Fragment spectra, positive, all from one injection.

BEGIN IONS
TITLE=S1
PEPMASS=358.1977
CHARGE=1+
358.198 12 precursor
246.118 5
245.114 100 C10H17N2O5+ (C6H11NO lost)
227.103 9 C10H15N2O4+ (C6H13NO2 lost)
226.119 4 C10H16N3O3+ (C6H12O3 lost)
211.144 15 C11H19N2O2+ (C5H9NO4 lost)
199.108 7 C9H15N2O3+ (C7H13NO3 lost)
197.129 5 C10H17N2O2+ (C6H11NO4 lost)
183.150 26 C10H19N2O+ (C6H9NO5 lost)
155.082 9 C7H11N2O2+
148.061 5 C5H10NO4+
147.077 8 C5H11N2O3+
133.061 10 C4H9N2O3+
129.102 7 C6H13N2O+
END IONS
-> Tentatively Ile-Pro-Glu, CCC(C)C(N)C(=O)N1CCCC1C(=O)NC(CCC(=O)O)C(=O)O or a related isomer (C16H27N3O6, [M+H]+). Elutes at 1.0 min.
Chance of each structure for C16H27N3O6 [M+H]+: Ile-Pro-Glu, CCC(C)C(N)C(=O)N1CCCC1C(=O)NC(CCC(=O)O)C(=O)O 0.16; Leu-Pro-Glu, CC(C)CC(N)C(=O)N1CCCC1C(=O)NC(CCC(=O)O)C(=O)O 0.10; none of these 0.74

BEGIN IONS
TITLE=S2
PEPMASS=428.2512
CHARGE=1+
428.251 87 precursor
410.241 6 C19H32N5O5+ (H2O lost)
392.229 4
382.247 4
331.028 4
315.167 18 C13H23N4O5+ (C6H11NO lost)
312.157 4
303.033 19
297.156 11 C13H21N4O4+ (C6H13NO2 lost)
260.198 6 C12H26N3O3+ (C7H8N2O3 lost)
186.124 5 C8H16N3O2+
147.077 7 C5H11N2O3+
130.106 4
129.102 100 C6H13N2O+
END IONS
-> Likely formula C19H33N5O6 ([M+H]+, ion C19H34N5O6+). Elutes at 1.4 min.

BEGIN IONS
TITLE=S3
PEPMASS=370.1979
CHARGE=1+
370.198 49 precursor
273.145 37 C12H21N2O5+ (C5H7NO lost)
254.150 7 C12H20N3O3+ (C5H8O3 lost)
224.148 8
223.144 99 C12H19N2O2+ (C5H9NO4 lost)
197.129 9 C10H17N2O2+ (C7H11NO4 lost)
196.153 7
195.149 87 C11H19N2O+ (C6H9NO5 lost)
168.158 8
167.155 100 C10H19N2+
155.082 10 C7H11N2O2+
147.077 21 C5H11N2O3+
141.102 5 C7H13N2O+
130.050 13 C5H8NO3+
END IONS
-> Likely formula C17H27N3O6 ([M+H]+, ion C17H28N3O6+). Elutes at 1.4 min.

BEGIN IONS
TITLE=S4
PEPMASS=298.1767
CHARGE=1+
298.177 79 precursor
224.148 6
223.144 74 C12H19N2O2+ (C2H5NO2 lost)
211.144 3
201.124 35 C9H17N2O3+ (C5H7NO lost)
196.153 6
195.149 87 C11H19N2O+ (C3H5NO3 lost)
168.158 6
167.155 100 C10H19N2+ (C4H5NO4 lost)
167.082 3
100.076 3
END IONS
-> Ion formula probably C14H24N3O4+. Elutes at 1.5 min.

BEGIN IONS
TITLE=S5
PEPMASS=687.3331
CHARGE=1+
518.230 16
517.226 100 C20H33N6O10+ (C8H14N2O2 lost)
499.214 9 C20H31N6O9+ (C8H16N2O3 lost)
483.257 9
455.262 19 C20H35N6O6+
412.220 8
384.225 18 C17H30N5O5+
370.173 15 C15H24N5O6+
313.151 36
285.156 13
242.114 43 C10H16N3O4+
188.103 11 C7H14N3O3+
171.077 17 C7H11N2O3+
129.102 8 C6H13N2O+
END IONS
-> Likely formula C28H46N8O12 ([M+H]+, ion C28H47N8O12+). Elutes at 1.6 min.

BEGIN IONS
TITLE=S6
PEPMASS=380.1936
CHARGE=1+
380.194 30 precursor
362.183 5 C17H24N5O4+ (H2O lost)
315.064 4
297.054 5
269.162 3
267.109 8 C11H15N4O4+ (C6H11NO lost)
250.103 6
249.099 100 C11H13N4O3+ (C6H13NO2 lost)
222.108 3
221.104 52 C10H13N4O2+ (C7H13NO3 lost)
204.077 3
176.082 5 C9H10N3O+
166.061 4
110.071 8 C5H8N3+
END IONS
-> Likely formula C17H25N5O5 ([M+H]+, ion C17H26N5O5+). Likely class: Polypeptides. Elutes at 1.7 min.

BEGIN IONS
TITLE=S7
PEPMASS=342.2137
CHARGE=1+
342.214 32 precursor
297.155 51 C13H21N4O4+ (C2H7N lost)
279.145 12 C13H19N4O3+ (C2H9NO lost)
269.160 10 C12H21N4O3+ (C3H7NO lost)
251.150 27 C12H19N4O2+ (C3H9NO2 lost)
211.144 11 C11H19N2O2+ (C4H9N3O2 lost)
177.112 27
175.097 16 C8H15O4+ (C7H13N5 lost)
163.097 14 C7H15O4+ (C8H13N5 lost)
147.066 13 C6H11O4+ (C9H17N5 lost)
133.086 42
131.071 27 C6H11O3+
129.102 16 C6H13N2O+
103.039 100 C4H7O3+
END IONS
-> Likely formula C15H27N5O4 ([M+H]+, ion C15H28N5O4+). A better scan would help confirm this. Elutes at 1.7 min.

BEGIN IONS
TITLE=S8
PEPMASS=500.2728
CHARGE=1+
500.273 53 precursor
482.262 6 C22H36N5O7+ (H2O lost)
454.267 3
387.187 11 C16H27N4O7+ (C6H11NO lost)
371.241 4
369.178 6 C16H25N4O6+ (C6H13NO2 lost)
311.172 5 C14H23N4O4+ (C8H15NO4 lost)
260.197 17 C12H26N3O3+
243.171 4
240.135 6 C11H18N3O3+
212.103 3
147.113 4
129.102 100 C6H13N2O+
110.071 3
END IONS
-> Ion formula probably C22H38N5O8+. Elutes at 1.7 min.

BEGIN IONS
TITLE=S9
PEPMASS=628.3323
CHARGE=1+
628.332 100 precursor
530.266 15
529.262 93 C22H37N6O9+ (C5H9NO lost)
511.252 10 C22H35N6O8+ (C5H11NO2 lost)
483.256 7 C21H35N6O7+ (C6H11NO3 lost)
398.168 8 C16H24N5O7+
359.193 20 C15H27N4O6+
327.167 10 C14H23N4O5+
302.172 70
299.172 7 C13H23N4O4+
228.098 13 C9H14N3O4+
213.124 13 C10H17N2O3+
185.129 9 C9H17N2O2+
171.077 15 C7H11N2O3+
END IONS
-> Ion formula probably C27H46N7O10+. Elutes at 1.8 min.

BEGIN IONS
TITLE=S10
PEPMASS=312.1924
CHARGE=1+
215.139 3
198.132 2
197.129 58 C10H17N2O2+ (C5H9NO2 lost)
170.137 5
169.134 100 C9H17N2O+ (C6H9NO3 lost)
116.071 24 C5H10NO2+ (C10H16N2O2 lost)
END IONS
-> Tentatively Pro-Val-Pro, CC(C)C(NC(=O)C1CCCN1)C(=O)N1CCCC1C(=O)O or a related isomer (C15H25N3O4, [M+H]+). Elutes at 1.8 min.
Chance of each structure for C15H25N3O4 [M+H]+: Pro-Val-Pro, CC(C)C(NC(=O)C1CCCN1)C(=O)N1CCCC1C(=O)O 0.30; Val-pro-pro, CC(C)C(N)C(=O)N1CCCC1C(=O)N1CCCC1C(=O)O 0.11; none of these 0.59

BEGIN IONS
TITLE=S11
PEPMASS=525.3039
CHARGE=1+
525.304 60 precursor
450.272 20 C22H36N5O5+ (C2H5NO2 lost)
438.236 23 C20H32N5O6+ (C4H9NO lost)
422.277 14 C21H36N5O4+ (C3H5NO3 lost)
335.208 9
329.183 90 C14H25N4O5+ (C10H16N2O2 lost)
272.161 57 C12H22N3O4+
255.154 10
254.150 100 C12H20N3O3+
226.155 30 C11H20N3O2+
197.129 32 C10H17N2O2+
169.134 47 C9H17N2O+
155.082 56 C7H11N2O2+
127.087 22 C6H11N2O+
END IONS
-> Likely formula C24H40N6O7 ([M+H]+, ion C24H41N6O7+). Elutes at 1.8 min.
Chance of each structure for C24H40N6O7 [M+H]+: CC(C)C(NC(=O)C1CCCN1)C(=O)NCC(=O)N1CCCC1C(=O)NC(C(=O)NCC(=O)O)C(C)C (in silico) 0.21; none of these 0.79

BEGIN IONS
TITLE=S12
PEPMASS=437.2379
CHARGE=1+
437.238 89 precursor
394.215 15
393.211 100 C17H30N4NaO5+ (C2H4O lost)
338.169 14 C14H25N3NaO5+ (C5H9NO lost)
324.118 3
295.146 2
294.143 34 C12H21N3NaO4+ (C7H13NO2 lost)
276.133 4 C12H19N3NaO3+ (C7H15NO3 lost)
226.119 7 C10H16N3O3+
149.024 3
129.102 6 C6H13N2O+
110.071 3
END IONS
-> Likely formula C19H34N4O6 ([M+Na]+, ion C19H34N4NaO6+). Elutes at 1.8 min.

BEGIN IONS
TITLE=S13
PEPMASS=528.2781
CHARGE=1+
528.279 100 precursor
416.192 5 C20H26N5O5+ (C2H12N2O3 lost)
415.194 47 C16H27N6O7+ (C6H11NO lost)
397.184 3 C16H25N6O6+ (C6H13NO2 lost)
380.157 5 C16H22N5O6+ (C6H16N2O2 lost)
355.235 4 C17H31N4O4+ (C5H7N3O4 lost)
341.183 3 C15H25N4O5+ (C7H13N3O3 lost)
271.177 6 C12H23N4O3+
270.145 3 C12H20N3O4+
241.082 4 C10H13N2O5+
229.155 6 C11H21N2O3+
201.124 5 C9H17N2O3+
187.108 3 C8H15N2O3+
129.102 4 C6H13N2O+
END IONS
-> Likely formula C22H37N7O8 ([M+H]+, ion C22H38N7O8+). Elutes at 1.8 min.

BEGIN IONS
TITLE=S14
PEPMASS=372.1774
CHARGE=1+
241.118 3
225.124 11 C11H17N2O3+ (C5H9NO4 lost)
211.144 6 C11H19N2O2+ (C5H7NO5 lost)
198.132 5
197.129 76 C10H17N2O2+ (C6H9NO5 lost)
183.150 16 C10H19N2O+ (C6H7NO6 lost)
155.082 3
149.064 3
148.061 100 C5H10NO4+
141.066 4 C6H9N2O2+
130.050 34 C5H8NO3+
129.102 4 C6H13N2O+
129.066 5 C5H9N2O2+
102.055 30 C4H8NO2+
END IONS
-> Likely formula C16H25N3O7 ([M+H]+, ion C16H26N3O7+). Likely class: Polypeptides. Elutes at 1.8 min.
Chance of each structure for C16H25N3O7 [M+H]+: CC(C)CC(NC(=O)C1CCC(=O)N1)C(=O)NC(CCC(=O)O)C(=O)O (in silico) 0.11; CCC(C)C(NC(=O)C1CCC(=O)N1)C(=O)NC(CCC(=O)O)C(=O)O (in silico) 0.03; none of these 0.86

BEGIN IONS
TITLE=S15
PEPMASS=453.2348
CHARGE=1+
257.114 33 C11H17N2O5+ (C10H16N2O2 lost)
227.139 12 C11H19N2O3+
223.145 2
210.132 9
209.129 100 C11H17N2O2+
195.150 2
182.137 5
181.134 77 C10H17N2O+
167.154 3
154.142 4
153.139 87 C9H17N2+
129.102 3
120.081 2
110.072 4 C5H8N3+
END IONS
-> Likely formula C21H32N4O7 ([M+H]+, ion C21H33N4O7+). Elutes at 1.9 min.

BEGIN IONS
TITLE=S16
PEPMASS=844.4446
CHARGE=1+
844.443 68 precursor
603.318 17
602.316 100
584.305 13
456.210 18
438.199 13
376.220 28
328.151 26
310.140 13
275.172 8
258.145 11
230.114 9
227.103 24 C10H15N2O4+
199.108 8 C9H15N2O3+
END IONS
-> Ion formula probably C36H62N9O14+. Elutes at 1.9 min.

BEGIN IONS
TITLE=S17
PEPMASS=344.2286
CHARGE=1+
328.206 3
327.202 31 C14H31O8+ (NH3 lost)
283.176 6 C12H27O7+ (*OCCOCCOCCOCCOCCOCCO)
239.149 6 C10H23O6+ (*OCCOCCOCCOCCOCCO)
221.139 3
177.112 25 C8H17O4+ (*CCOCCOCCOCCO)
134.089 4
133.086 100 C6H13O3+ (*CCOCCOCCO)
END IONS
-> Likely heptaethylene glycol, OCCOCCOCCOCCOCCOCCOCCO (C14H30O8, [M+NH4]+). Likely class: Organooxygen compounds. Elutes at 2.0 min.
Chance of each structure for C14H30O8 [M+NH4]+: heptaethylene glycol, OCCOCCOCCOCCOCCOCCOCCO 0.80; none of these 0.20

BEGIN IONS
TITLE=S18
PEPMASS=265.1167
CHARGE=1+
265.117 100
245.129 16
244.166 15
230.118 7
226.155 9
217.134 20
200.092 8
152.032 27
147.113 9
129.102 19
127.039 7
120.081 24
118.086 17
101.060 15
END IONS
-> Low-mass fragments fit 147.113 C6H15N2O2+, 129.102 C6H13N2O+, 127.039 C6H7O3+, 120.081 C8H10N+, 118.086 C5H12NO2+, 101.060 C5H9O2+. Often a marker: 120.081 (phenylalanine immonium); isomers are possible. No confident formula. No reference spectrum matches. Elutes at 2.0 min.

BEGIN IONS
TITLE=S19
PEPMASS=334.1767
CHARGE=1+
334.177 8 precursor
246.133 3
245.129 28 C14H17N2O2+ (C3H7NO2 lost)
238.128 3
237.124 34 C12H17N2O3+ (C5H7NO lost)
218.138 8
217.134 100 C13H17N2O+ (C4H7NO3 lost)
120.081 22 C8H10N+
END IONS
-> Tentatively Pro-Phe-Ala, CC(NC(=O)C(Cc1ccccc1)NC(=O)C1CCCN1)C(=O)O or a related isomer (C17H23N3O4, [M+H]+). Elutes at 2.0 min.
Chance of each structure for C17H23N3O4 [M+H]+: Pro-Phe-Ala, CC(NC(=O)C(Cc1ccccc1)NC(=O)C1CCCN1)C(=O)O 0.42; none of these 0.58

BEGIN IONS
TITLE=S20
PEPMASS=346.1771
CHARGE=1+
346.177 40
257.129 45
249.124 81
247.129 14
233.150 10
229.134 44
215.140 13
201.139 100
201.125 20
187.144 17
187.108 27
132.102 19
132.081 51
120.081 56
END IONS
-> Formula candidates: C18H24N3O4+ (83% of fragment height). If right, neutral C18H23N3O4, [M+H]+. If C18H24N3O4+: main product ions: 257.129 C15H17N2O2+, 249.124 C13H17N2O3+, 229.134 C14H17N2O+, 215.140 C10H19N2O3+, 201.139 C13H17N2+, 201.125 C9H17N2O3+, 187.144 C9H19N2O2+, 187.108 C8H15N2O3+, 132.102 C6H14NO2+, 132.081 C9H10N+, 120.081 C8H10N+. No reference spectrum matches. Elutes at 2.1 min.

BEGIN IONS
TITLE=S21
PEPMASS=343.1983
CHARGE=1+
343.198 100 precursor
325.188 13 C15H25N4O4+ (H2O lost)
297.192 1 C14H25N4O3+ (CH2O2 lost)
275.071 2
272.161 12 C12H22N3O4+ (C3H5NO lost)
255.135 2 C12H19N2O4+ (C3H8N2O lost)
254.150 15 C12H20N3O3+ (C3H7NO2 lost)
228.171 7 C11H22N3O2+ (C4H5NO3 lost)
209.129 2 C11H17N2O2+ (C4H10N2O3 lost)
208.145 2 C11H18N3O+ (C4H9NO4 lost)
184.108 2 C8H14N3O2+ (C7H13NO3 lost)
133.086 3 C6H13O3+
132.102 2 C6H14NO2+
116.071 1 C5H10NO2+
END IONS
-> Ion formula probably C15H27N4O5+. Elutes at 2.1 min.

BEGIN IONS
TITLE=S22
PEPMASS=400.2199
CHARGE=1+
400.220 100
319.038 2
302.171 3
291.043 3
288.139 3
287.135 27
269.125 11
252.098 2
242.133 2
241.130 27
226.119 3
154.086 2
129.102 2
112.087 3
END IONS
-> Low-mass fragments fit 154.086 C8H12NO2+, 129.102 C6H13N2O+, 112.087 C5H10N3+. Formula candidates: C17H30N5O6+ (81% of fragment height). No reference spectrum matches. Elutes at 2.1 min.

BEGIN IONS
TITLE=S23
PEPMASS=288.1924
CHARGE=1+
270.092 12
269.087 18
243.134 42 C11H19N2O4+ (C2H7N lost)
228.143 20
227.139 89 C11H19N2O3+ (C2H7NO lost)
197.129 41 C10H17N2O2+ (C3H9NO2 lost)
185.165 22 C10H21N2O+ (C3H5NO3 lost)
181.134 18 C10H17N2O+ (C3H9NO3 lost)
175.091 13
174.088 100 C6H12N3O3+ (C7H14O lost)
156.077 27 C6H10N3O2+ (C7H16O2 lost)
132.102 29 C6H14NO2+ (C7H12N2O2 lost)
128.082 18 C5H10N3O+ (C8H16O3 lost)
106.050 21 C3H8NO3+ (C10H18N2O lost)
END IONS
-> Ion formula probably C13H26N3O4+. A better scan would help confirm this. Elutes at 2.2 min.

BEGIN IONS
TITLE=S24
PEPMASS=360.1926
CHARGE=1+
360.192 49 precursor
264.143 7
263.139 100 C14H19N2O3+ (C5H7NO lost)
247.129 3
213.124 2
195.113 7 C10H15N2O2+ (C9H11NO2 lost)
185.165 2
183.113 11 C9H15N2O2+ (C10H11NO2 lost)
167.118 3
166.087 3
150.059 20
133.032 7
126.055 8 C6H8NO2+
104.053 6
END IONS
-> Tentatively Pro-Pro-Phe, O=C(O)C(Cc1ccccc1)NC(=O)C1CCCN1C(=O)C1CCCN1 or a related isomer (C19H25N3O4, [M+H]+). Elutes at 2.2 min.
Chance of each structure for C19H25N3O4 [M+H]+: Pro-Pro-Phe, O=C(O)C(Cc1ccccc1)NC(=O)C1CCCN1C(=O)C1CCCN1 0.52; Pro-Phe-Pro, O=C(NC(Cc1ccccc1)C(=O)N1CCCC1C(=O)O)C1CCCN1 0.07; Phe-Pro-Pro, NC(Cc1ccccc1)C(=O)N1CCCC1C(=O)N1CCCC1C(=O)O 0.03; none of these 0.38

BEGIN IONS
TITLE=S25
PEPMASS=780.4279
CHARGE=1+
780.427 100 precursor
705.395 23 C33H53N8O9+ (C2H5NO2 lost)
677.399 16 C32H53N8O8+ (C3H5NO3 lost)
585.308 17
584.305 97
527.284 43
509.273 54
491.263 51
452.251 23
434.241 28
329.183 25
272.161 40 C12H22N3O4+
254.150 24 C12H20N3O3+
155.082 17 C7H11N2O2+
END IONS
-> Ion formula probably C35H58N9O11+. Elutes at 2.2 min.

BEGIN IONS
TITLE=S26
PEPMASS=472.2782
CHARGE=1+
355.198 18 C16H27N4O5+ (C5H11NO2 lost)
337.188 66 C16H25N4O4+ (C5H13NO3 lost)
327.203 66 C15H27N4O4+ (C6H11NO3 lost)
309.193 100 C15H25N4O3+ (C6H13NO4 lost)
292.166 10 C15H22N3O3+ (C6H16N2O4 lost)
242.114 85 C10H16N3O4+
231.171 20 C11H23N2O3+
224.103 79 C10H14N3O3+
201.124 28 C9H17N2O3+
197.092 10 C9H13N2O3+
173.129 35 C8H17N2O2+
155.118 19 C8H15N2O+
155.082 51 C7H11N2O2+
127.087 45 C6H11N2O+
END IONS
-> Ion formula probably C21H38N5O7+. Elutes at 2.2 min.

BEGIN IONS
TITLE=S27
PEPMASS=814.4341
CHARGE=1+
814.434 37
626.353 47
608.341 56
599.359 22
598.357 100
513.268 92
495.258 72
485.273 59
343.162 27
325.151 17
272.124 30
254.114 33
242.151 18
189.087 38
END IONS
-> No confident formula. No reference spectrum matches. Elutes at 2.3 min.

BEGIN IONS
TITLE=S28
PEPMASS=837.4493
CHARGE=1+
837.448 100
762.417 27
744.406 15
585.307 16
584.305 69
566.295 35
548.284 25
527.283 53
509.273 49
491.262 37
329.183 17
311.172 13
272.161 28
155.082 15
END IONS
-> Losses from the precursor: C2H5NO2 to 762.417. Low-mass fragments fit 155.082 C7H11N2O2+. No confident formula. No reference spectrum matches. Elutes at 2.3 min.

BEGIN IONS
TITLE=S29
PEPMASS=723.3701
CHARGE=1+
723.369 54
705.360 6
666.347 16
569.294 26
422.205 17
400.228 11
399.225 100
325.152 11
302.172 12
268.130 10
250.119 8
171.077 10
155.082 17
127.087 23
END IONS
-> Formula candidates: C36H55N2O13+ (95% of fragment height). If right, neutral C36H54N2O13, [M+H]+. If C36H55N2O13+: fragment formulas: 705.360 C36H53N2O12+, 666.347 C34H52NO12+, 171.077 C7H11N2O3+, 155.082 C7H11N2O2+, 127.087 C6H11N2O+. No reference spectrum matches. Elutes at 2.3 min.

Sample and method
Sample origin: Pseudomonas sp. GV058
Acquired on: Q Exactive
Sample metadata: method: C18 reverse phase, positive mode, Q Exactive; medium: R2A; material: culture supernatant; strain: Pseudomonas sp. GV058; extract: methanol-water (1:1)
Project: Populus trees 153 microbial isolates
